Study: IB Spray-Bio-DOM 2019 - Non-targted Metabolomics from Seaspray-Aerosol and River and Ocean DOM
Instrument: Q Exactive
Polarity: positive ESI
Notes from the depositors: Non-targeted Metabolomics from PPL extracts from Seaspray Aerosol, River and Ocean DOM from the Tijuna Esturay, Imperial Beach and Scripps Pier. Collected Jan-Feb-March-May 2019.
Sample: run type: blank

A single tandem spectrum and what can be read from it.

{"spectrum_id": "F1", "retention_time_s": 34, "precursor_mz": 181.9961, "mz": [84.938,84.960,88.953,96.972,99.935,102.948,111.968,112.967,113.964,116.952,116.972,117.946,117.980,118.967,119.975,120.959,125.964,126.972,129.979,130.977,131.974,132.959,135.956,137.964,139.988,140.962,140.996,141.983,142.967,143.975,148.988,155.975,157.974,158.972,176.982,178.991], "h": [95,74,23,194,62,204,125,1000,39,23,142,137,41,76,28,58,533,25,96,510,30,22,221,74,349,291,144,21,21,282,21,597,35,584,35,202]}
Likely inorganic or metal-containing ion. Estimated probability 0.65.
